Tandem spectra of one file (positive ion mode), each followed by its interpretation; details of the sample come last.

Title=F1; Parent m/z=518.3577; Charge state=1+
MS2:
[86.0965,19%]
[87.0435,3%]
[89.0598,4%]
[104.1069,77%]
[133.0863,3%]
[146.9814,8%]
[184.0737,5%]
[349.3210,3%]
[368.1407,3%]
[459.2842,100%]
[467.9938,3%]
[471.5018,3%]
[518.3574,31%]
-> Probably LPC O-17:0, C25H54NO6P, as [M+Na]+. tR 5.4 min.
Annotated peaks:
- 86.0965 C5H12N+
- 104.1069 C5H14NO+
- 146.9814 C2H5NaO4P+
- 459.2842 C22H45NaO6P+ (loss of C3H9N)
- 518.3574 C25H54NNaO6P+ (precursor)

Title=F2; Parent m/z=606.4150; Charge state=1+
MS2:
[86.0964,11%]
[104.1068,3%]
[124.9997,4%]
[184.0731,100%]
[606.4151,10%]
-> Probably PC 23:1, C31H60NO8P, as [M+H]+. tR 5.6 min.
Annotated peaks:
- 86.0964 C5H12N+
- 184.0731 C5H15NO4P+
- 606.4151 C31H61NO8P+ (precursor)

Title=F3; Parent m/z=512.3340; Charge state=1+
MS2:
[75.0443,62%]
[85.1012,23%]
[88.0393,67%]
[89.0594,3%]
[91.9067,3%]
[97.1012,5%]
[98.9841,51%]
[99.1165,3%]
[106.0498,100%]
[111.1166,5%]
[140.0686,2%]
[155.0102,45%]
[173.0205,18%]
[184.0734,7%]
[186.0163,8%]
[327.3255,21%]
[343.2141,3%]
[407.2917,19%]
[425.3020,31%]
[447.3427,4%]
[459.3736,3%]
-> A weak lead: LPS O-18:0, C24H50NO8P, [M+H]+. This ion alone may not settle the call. tR 5.5 min.
Annotated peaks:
- 75.0443 C3H7O2+
- 85.1012 C6H13+
- 88.0393 C3H6NO2+
- 97.1012 C7H13+
- 98.9841 H4O4P+
- 106.0498 C3H8NO3+
- 111.1166 C8H15+
- 155.0102 C3H8O5P+
- 173.0205 C3H10O6P+
- 184.0734 C5H15NO4P+
- 186.0163 C3H9NO6P+
- 327.3255 C21H43O2+
- 407.2917 C21H44O5P+
- 425.3020 C21H46O6P+ (loss of C3H5NO2)

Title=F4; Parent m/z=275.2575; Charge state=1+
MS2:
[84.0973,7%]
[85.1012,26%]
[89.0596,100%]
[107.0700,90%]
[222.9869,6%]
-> Likely 2-(2-dodecoxyethoxy)ethanol, CCCCCCCCCCCCOCCOCCO or a close isomer (C16H34O3, [M+H]+). Class: Organooxygen compounds. tR 5.9 min.
Annotated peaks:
- 85.1012 C6H13+
- 107.0700 C4H11O3+
Candidates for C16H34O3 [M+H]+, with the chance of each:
- 2-(2-dodecoxyethoxy)ethanol, CCCCCCCCCCCCOCCOCCO, p=0.76
- not listed, p=0.24

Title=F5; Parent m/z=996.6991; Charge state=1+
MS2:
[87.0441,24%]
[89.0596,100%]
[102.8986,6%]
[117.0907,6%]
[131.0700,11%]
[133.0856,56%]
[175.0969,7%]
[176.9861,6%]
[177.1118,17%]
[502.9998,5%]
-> Ion C48H102NO19+, likely [M+NH4]+ of C48H98O19; structure open. tR 5.4 min.
Annotated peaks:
- 87.0441 C4H7O2+
- 89.0596 C4H9O2+
- 117.0907 C6H13O2+
- 131.0700 C6H11O3+
- 133.0856 C6H13O3+
- 175.0969 C8H15O4+
- 177.1118 C8H17O4+
Candidates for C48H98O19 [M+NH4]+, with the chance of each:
- CCCCCCCCCCCCOCCOCCOCCOCCOCCOCCOCCOCCOCCOCCOCCOCCOCCOCCOCCOCCOCCOCCO, p=0.30
- not listed, p=0.70

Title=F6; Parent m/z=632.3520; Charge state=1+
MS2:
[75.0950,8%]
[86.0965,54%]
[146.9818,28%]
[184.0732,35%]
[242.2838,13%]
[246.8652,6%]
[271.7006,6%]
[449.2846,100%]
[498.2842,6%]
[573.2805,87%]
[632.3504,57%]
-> Ion formula C29H56NNaO10P+; adduct and structure open. Class: Glycerophospholipids. tR 5.1 min.
Annotated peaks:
- 86.0965 C5H12N+
- 146.9818 C2H5NaO4P+
- 242.2838 C16H36N+
- 573.2805 C26H47NaO10P+ (loss of C3H9N)
- 632.3504 C29H56NNaO10P+ (precursor)

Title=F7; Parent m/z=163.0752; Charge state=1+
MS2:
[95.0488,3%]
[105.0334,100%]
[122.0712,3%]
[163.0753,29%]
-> Ion C10H11O2+, likely [M+H]+ of C10H10O2; structure open. tR 5.3 min.
Annotated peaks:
- 105.0334 C7H5O+ (loss of C3H6O)
- 163.0753 C10H11O2+ (precursor)
Candidates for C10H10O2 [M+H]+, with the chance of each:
- Allyl benzoate, C=CCOC(=O)c1ccccc1, p=0.33
- Benzoylacetone, CC(=O)CC(=O)c1ccccc1, p=0.18
- 1-(7-methoxycyclohepta-1,3,4,6-tetraen-1-yl)ethanone, COC1=CC=C=CC=C1C(C)=O, p=0.08
- not listed, p=0.41

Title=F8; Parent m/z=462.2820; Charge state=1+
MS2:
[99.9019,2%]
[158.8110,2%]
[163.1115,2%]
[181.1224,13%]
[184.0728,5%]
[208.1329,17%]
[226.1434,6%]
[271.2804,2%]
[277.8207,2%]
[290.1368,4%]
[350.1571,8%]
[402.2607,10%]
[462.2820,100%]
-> Ion formula probably C24H41NNaO6+. tR 6.0 min.
Annotated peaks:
- 163.1115 C11H15O+
- 181.1224 C11H17O2+
- 184.0728 C10H11NNaO+
- 208.1329 C12H18NO2+
- 226.1434 C12H20NO3+
- 290.1368 C14H21NNaO4+
- 350.1571 C16H25NNaO6+
- 402.2607 C22H37NNaO4+ (loss of C2H4O2)
- 462.2820 C24H41NNaO6+ (precursor)

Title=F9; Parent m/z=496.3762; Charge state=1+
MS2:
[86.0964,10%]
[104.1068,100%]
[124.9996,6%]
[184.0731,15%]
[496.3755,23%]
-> Probably LPC O-17:0, C25H54NO6P, as [M+H]+. tR 5.2 min.
Annotated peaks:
- 86.0964 C5H12N+
- 104.1068 C5H14NO+
- 124.9996 C2H6O4P+
- 184.0731 C5H15NO4P+
- 496.3755 C25H55NO6P+ (precursor)

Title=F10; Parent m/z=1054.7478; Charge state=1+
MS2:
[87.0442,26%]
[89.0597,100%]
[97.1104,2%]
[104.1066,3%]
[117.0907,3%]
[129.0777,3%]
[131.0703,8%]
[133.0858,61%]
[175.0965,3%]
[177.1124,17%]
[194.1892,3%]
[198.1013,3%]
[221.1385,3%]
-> Ion formula probably C51H108NO20+. tR 5.7 min.
Annotated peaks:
- 87.0442 C4H7O2+
- 89.0597 C4H9O2+
- 131.0703 C6H11O3+
- 133.0858 C6H13O3+
- 177.1124 C8H17O4+
Candidates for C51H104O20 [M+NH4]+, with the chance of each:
- CCCCCCCCCCCCCOCCOCCOCCOCCOCCOCCOCCOCCOCCOCCOCCOCCOCCOCCOCCOCCOCCOCCOCCO, p=0.24
- CC(C)CCCCCCCCCCOCCOCCOCCOCCOCCOCCOCCOCCOCCOCCOCCOCCOCCOCCOCCOCCOCCOCCOCCO, p=0.05
- not listed, p=0.71

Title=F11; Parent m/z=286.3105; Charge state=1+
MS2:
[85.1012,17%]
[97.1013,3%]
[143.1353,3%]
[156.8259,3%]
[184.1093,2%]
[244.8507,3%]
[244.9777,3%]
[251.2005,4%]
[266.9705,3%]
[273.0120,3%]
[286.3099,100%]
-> Ion formula probably C18H40NO+. tR 4.5 min.

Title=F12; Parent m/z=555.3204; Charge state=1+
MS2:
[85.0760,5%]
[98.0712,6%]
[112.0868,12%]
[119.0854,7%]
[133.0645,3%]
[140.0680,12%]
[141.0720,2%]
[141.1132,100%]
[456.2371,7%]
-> Low-mass fragments fit 141.1132 C6H13N4+, 119.0854 C9H11+, 112.0868 C5H10N3+, 98.0712 C4H8N3+, 85.0760 C4H9N2+. No formula scored well. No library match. tR 4.4 min.

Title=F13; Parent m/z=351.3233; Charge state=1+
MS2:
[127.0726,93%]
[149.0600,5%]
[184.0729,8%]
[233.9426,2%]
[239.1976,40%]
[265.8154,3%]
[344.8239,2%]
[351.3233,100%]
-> Ion C19H39N6+, likely [M+H]+ of C19H38N6; structure open. A better scan would help confirm this. tR 4.7 min.
Annotated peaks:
- 239.1976 C11H23N6+
- 351.3233 C19H39N6+ (precursor)
Candidates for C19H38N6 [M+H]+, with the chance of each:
- CC(C)(C)CC(C)(C)Nc1nc(N)nc(NC(C)(C)CC(C)(C)C)n1 (in silico), p=0.11
- 2-N,4-N-bis(2-ethylhexyl)-1,3,5-triazine-2,4,6-triamine, CCCCC(CC)CNc1nc(N)nc(NCC(CC)CCCC)n1, p=0.03
- not listed, p=0.86

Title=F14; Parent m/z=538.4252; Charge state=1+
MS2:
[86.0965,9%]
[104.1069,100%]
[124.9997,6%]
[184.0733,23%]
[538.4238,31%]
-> Ion C28H61NO6P+, likely [M+H]+ of C28H60NO6P; structure open. Class: Glycerophospholipids. tR 6.0 min.
Annotated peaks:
- 86.0965 C5H12N+
- 104.1069 C5H14NO+
- 124.9997 C2H6O4P+
- 184.0733 C5H15NO4P+
- 538.4238 C28H61NO6P+ (precursor)

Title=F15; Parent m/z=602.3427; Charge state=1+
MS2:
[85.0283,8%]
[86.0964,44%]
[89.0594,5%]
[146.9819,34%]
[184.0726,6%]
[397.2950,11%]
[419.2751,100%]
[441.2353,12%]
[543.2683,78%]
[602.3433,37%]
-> A weak lead: PC 20:1;O, C28H54NO9P, [M+Na]+. tR 5.2 min.
Annotated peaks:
- 85.0283 C4H5O2+
- 86.0964 C5H12N+
- 89.0594 C4H9O2+
- 146.9819 C2H5NaO4P+
- 397.2950 C23H41O5+
- 419.2751 C23H40NaO5+
- 441.2353 C21H39NaO6P+
- 543.2683 C25H45NaO9P+ (loss of C3H9N)
- 602.3433 C28H54NNaO9P+ (precursor)

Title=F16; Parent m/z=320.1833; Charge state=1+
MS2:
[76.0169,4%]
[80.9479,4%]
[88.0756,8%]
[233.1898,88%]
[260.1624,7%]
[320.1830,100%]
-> Ion formula probably C16H27NNaO4+. tR 4.7 min.
Annotated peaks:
- 88.0756 C4H10NO+
- 233.1898 C16H25O+ (loss of H2NNaO3)
- 260.1624 C14H23NNaO2+ (loss of C2H4O2)
- 320.1830 C16H27NNaO4+ (precursor)

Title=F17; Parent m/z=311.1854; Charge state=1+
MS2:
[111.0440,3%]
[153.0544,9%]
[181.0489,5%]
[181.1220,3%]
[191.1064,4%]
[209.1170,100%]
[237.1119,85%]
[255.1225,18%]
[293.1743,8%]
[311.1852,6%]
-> Ion C17H27O5+, likely [M+H]+ of C17H26O5; structure open. tR 4.2 min.
Annotated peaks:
- 153.0544 C8H9O3+
- 181.0489 C9H9O4+
- 191.1064 C12H15O2+
- 209.1170 C12H17O3+
- 237.1119 C13H17O4+ (loss of C4H10O)
- 255.1225 C13H19O5+ (loss of C4H8)
- 293.1743 C17H25O4+ (loss of H2O)
- 311.1852 C17H27O5+ (precursor)

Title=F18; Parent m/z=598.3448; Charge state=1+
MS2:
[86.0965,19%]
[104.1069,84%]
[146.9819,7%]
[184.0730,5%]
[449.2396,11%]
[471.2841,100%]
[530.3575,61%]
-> Low-mass fragments fit 104.1069 C5H14NO+, 86.0965 C5H12N+. Commonly read as 104.1069 (choline), though other structures fit. No formula scored well. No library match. tR 5.1 min.

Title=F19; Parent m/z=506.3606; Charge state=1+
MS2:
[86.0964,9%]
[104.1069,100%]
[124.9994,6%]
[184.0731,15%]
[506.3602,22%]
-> Probably LPC O-18:2, C26H52NO6P, as [M+H]+. tR 4.8 min.
Annotated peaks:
- 86.0964 C5H12N+
- 104.1069 C5H14NO+
- 124.9994 C2H6O4P+
- 184.0731 C5H15NO4P+
- 506.3602 C26H53NO6P+ (precursor)

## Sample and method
Sample origin: Tunicata
MS platform: 6545 Q-TOF LC/MS
Preparation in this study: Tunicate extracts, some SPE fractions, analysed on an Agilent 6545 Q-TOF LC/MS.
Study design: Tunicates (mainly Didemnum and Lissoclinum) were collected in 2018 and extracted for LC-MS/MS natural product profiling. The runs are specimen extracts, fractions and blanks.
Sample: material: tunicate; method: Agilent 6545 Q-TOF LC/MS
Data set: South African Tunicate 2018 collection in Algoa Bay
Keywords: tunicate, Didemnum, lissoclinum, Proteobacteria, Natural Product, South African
